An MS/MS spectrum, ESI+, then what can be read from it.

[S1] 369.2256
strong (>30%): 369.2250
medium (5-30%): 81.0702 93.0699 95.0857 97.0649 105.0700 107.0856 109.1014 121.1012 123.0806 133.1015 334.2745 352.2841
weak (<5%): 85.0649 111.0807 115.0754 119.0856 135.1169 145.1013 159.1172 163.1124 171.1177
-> Fragments with one fitting formula: 163.1124 C11H15O+, 159.1172 C12H15+, 145.1013 C11H13+, 135.1169 C10H15+, 133.1015 C10H13+, 123.0806 C8H11O+, 121.1012 C9H13+, 119.0856 C9H11+, 115.0754 C6H11O2+, 111.0807 C7H11O+, 109.1014 C8H13+, 107.0856 C8H11+, 105.0700 C8H9+, 97.0649 C6H9O+, 95.0857 C7H11+, 93.0699 C7H9+, 85.0649 C5H9O+, 81.0702 C6H9+. Formula: undetermined. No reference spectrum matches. Retention 531 s.

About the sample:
Source given for the study: environmental samples
Instrument: Q Exactive
Setting: coral reef, Moorea
Material: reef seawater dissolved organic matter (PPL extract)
Extract: solid-phase extraction (PPL)
Title: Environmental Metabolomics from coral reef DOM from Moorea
